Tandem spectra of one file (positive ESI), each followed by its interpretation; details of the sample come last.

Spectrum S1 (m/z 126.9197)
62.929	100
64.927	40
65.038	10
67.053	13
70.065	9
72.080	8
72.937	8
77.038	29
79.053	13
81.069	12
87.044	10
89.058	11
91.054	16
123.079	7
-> Reads as inorganic or metal-containing ion. This scan alone may not settle the call. Estimated probability 0.64. It comes off at 2.2 min.

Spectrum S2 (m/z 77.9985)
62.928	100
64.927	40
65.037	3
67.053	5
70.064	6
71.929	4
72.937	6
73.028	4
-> Reads as inorganic or metal-containing ion. Estimated probability 0.80. It comes off at 9.0 min.

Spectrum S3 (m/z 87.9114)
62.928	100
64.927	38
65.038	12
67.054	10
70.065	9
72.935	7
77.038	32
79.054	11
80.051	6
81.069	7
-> Reads as inorganic or metal-containing ion. Estimated probability 0.80. It comes off at 1.7 min.

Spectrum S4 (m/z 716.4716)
93.069	6	C7H9+
126.127	7	C8H16N+
135.080	6	C9H11O+
154.122	10	C9H16NO+
159.116	8	C12H15+
168.138	9	C10H18NO+
201.126	8
219.137	5	C14H19O2+
220.168	7
362.267	15
462.320	7
680.451	54	C41H62NO7+ (2 H2O lost)
698.462	100	C41H64NO8+ (H2O lost)
699.464	7
-> Likely Azaspiracid-33, C=C(CC12CC(C)CC(O1)C1OC3(CC1O2)NCC(C)CC3C)C1OC(O)(C(O)C2CCC(CC=CCCC=CCCC(=O)O)O2)C(C)CC1C (C41H65NO9, [M+H]+). Estimated probability 0.77. It comes off at 5.7 min.
Possible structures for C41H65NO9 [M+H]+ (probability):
- Azaspiracid-33, C=C(CC12CC(C)CC(O1)C1OC3(CC1O2)NCC(C)CC3C)C1OC(O)(C(O)C2CCC(CC=CCCC=CCCC(=O)O)O2)C(C)CC1C 0.77
- other 0.23

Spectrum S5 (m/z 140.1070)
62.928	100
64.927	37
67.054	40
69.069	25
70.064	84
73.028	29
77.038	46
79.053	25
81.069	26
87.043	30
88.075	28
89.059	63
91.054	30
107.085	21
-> The ion is C8H14NO+. It comes off at 4.2 min.

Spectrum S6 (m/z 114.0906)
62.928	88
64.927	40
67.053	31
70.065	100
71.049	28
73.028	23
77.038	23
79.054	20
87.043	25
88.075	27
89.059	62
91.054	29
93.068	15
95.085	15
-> Best ion formula, uncertain: C6H12NO+. The call may need more than this one scan. Some main peaks are unassigned, so the spectrum may be mixed. It comes off at 4.2 min.

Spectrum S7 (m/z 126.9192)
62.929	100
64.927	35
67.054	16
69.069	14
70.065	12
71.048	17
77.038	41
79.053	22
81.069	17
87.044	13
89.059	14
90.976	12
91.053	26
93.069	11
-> Reads as inorganic or metal-containing ion. This scan alone may not settle the call. Estimated probability 0.78. It comes off at 3.2 min.

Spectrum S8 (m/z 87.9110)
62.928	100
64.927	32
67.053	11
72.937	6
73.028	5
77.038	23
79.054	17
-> Reads as inorganic or metal-containing ion. Estimated probability 0.80. It comes off at 0.8 min.

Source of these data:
Acquired on: 6540 Q-TOF LC/MS
Preparation in this study: Purified toxin standards analysed by reverse-phase LC-MS/MS on an Agilent 6540 Q-TOF.
This injection: run type: standard; material: azaspiracid AZA-33
Data set: MetaboLights MTBLS599 - GNPS Marine toxins spectral database for dereplication purpose
Keywords: GNPS Metabolomics MetaboLights
